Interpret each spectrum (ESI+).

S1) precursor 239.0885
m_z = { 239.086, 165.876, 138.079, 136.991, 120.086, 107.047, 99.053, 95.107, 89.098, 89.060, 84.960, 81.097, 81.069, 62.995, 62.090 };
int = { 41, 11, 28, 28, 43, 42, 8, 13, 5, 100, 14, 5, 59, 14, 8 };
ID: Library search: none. No formula scored well. Precursor loses C5H8O4 to 107.047. Eluted at 11.4 min.

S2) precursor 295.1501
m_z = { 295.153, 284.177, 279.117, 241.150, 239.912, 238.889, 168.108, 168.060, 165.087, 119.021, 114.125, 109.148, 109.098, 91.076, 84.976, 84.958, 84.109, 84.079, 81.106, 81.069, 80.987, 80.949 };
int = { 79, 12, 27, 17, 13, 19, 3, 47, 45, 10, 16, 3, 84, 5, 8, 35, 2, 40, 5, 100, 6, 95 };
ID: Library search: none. No formula scored well. Eluted at 11.5 min.

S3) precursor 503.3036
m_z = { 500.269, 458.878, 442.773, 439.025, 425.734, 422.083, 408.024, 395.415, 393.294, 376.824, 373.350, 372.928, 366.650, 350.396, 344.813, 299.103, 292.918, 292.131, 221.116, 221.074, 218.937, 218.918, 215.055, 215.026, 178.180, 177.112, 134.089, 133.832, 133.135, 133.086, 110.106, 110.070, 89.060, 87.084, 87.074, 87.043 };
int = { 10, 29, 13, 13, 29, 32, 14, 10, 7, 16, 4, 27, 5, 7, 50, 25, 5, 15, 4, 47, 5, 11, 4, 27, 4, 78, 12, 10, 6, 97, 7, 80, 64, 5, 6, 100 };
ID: Likely undecaethylene glycol, OCCOCCOCCOCCOCCOCCOCCOCCOCCOCCOCCO (C22H46O12, [M+H]+). Some main peaks are unassigned, so the spectrum may be mixed. Eluted at 11.5 min.

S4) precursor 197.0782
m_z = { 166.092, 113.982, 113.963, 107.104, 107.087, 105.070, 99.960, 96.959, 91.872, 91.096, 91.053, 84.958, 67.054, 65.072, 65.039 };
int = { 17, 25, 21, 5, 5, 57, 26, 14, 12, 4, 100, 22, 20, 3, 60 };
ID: Ion formula probably C8H14NaO4+. (p = 0.53). Eluted at 11.5 min.
Annotated peaks: 105.070: C8H9+; 67.054: C5H7+; 65.039: C5H5+

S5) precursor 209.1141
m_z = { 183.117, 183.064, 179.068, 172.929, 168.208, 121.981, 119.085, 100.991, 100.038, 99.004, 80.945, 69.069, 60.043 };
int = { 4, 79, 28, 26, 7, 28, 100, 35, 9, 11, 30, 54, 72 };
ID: Ion formula probably C10H18NaO3+. A better scan would help confirm this. Some main peaks are unassigned, so the spectrum may be mixed. Eluted at 11.5 min.

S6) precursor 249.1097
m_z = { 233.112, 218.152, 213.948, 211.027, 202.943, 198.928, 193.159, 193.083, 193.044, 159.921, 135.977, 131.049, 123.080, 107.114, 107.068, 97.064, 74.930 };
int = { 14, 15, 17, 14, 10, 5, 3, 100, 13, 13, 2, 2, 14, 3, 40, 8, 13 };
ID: Ion formula probably C12H18NaO4+. Eluted at 11.6 min.

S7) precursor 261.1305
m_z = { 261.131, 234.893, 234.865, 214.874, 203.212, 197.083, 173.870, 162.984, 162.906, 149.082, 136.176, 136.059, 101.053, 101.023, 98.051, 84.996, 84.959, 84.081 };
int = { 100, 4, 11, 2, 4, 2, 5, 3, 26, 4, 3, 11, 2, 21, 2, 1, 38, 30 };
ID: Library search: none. No formula scored well. Eluted at 11.6 min.

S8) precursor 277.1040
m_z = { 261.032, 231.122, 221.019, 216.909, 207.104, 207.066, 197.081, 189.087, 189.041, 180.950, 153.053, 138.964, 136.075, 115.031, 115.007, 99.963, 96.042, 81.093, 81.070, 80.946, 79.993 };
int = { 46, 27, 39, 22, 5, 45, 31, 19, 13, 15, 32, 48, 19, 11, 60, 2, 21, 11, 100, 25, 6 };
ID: Ion formula probably C13H18NaO5+. A better scan would help confirm this. Eluted at 11.6 min.

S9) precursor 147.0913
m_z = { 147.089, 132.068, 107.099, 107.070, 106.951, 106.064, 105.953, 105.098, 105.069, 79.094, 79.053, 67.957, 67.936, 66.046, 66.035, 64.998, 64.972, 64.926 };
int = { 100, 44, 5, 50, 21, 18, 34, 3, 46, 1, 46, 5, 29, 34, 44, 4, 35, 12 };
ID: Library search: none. No formula scored well. Eluted at 11.7 min.

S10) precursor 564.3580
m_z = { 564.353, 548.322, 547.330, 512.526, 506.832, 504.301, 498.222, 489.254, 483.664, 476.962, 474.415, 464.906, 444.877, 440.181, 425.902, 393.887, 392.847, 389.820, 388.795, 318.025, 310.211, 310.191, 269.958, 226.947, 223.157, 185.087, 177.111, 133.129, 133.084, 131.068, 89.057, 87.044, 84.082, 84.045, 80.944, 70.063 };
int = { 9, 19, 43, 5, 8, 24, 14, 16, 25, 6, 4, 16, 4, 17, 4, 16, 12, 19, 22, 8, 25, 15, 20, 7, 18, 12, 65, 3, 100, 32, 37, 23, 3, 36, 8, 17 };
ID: Ion formula probably C24H54NO13+. Some main peaks are unassigned, so the spectrum may be mixed. Eluted at 11.7 min.

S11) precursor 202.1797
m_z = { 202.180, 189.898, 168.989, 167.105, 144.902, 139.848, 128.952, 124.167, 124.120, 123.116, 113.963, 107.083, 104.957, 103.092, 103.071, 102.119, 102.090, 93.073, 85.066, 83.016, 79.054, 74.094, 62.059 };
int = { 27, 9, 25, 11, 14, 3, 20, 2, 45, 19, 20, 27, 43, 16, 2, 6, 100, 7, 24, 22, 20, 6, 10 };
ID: Tentatively 4-Hydroxy-1-(2-hydroxyethyl)-2,2,6,6-tetramethylpiperidine, CC1(C)CC(O)CC(C)(C)N1CCO or a related isomer (C11H23NO2, [M+H]+). Some main peaks are unassigned, so the spectrum may be mixed. Eluted at 11.7 min.

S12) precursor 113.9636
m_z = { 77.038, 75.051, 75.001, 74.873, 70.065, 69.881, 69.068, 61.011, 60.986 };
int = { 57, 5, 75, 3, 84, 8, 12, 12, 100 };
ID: Likely inorganic or metal-containing ion. A better scan would help confirm this. (p = 0.72). Eluted at 11.7 min.

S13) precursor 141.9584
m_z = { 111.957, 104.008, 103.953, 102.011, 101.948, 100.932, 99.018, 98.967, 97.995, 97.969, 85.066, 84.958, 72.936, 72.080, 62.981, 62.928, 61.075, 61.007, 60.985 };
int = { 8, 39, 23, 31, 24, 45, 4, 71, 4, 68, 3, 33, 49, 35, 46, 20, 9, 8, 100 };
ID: Likely inorganic or metal-containing ion. (p = 0.80). Eluted at 11.8 min.

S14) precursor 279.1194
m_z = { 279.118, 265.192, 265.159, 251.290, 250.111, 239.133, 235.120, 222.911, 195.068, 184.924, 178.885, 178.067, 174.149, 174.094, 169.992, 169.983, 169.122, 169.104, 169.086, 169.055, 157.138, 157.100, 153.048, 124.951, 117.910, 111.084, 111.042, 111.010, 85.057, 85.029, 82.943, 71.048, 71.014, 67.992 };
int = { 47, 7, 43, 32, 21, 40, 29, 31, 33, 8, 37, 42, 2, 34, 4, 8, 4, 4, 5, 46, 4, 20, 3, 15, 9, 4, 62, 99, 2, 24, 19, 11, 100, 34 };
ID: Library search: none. No formula scored well. Eluted at 11.8 min.

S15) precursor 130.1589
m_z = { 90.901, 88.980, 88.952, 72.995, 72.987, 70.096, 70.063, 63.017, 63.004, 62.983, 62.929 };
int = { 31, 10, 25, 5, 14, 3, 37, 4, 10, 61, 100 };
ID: Ion formula probably C8H20N+. Some main peaks are unassigned, so the spectrum may be mixed. Eluted at 11.8 min.

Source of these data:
Organism or sample type: Homo sapiens
Instrument: 6540 Q-TOF LC/MS
Material: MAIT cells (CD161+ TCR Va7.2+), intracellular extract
Treatment: IL-12/IL-18 cytokines
Time: 16 h
Study: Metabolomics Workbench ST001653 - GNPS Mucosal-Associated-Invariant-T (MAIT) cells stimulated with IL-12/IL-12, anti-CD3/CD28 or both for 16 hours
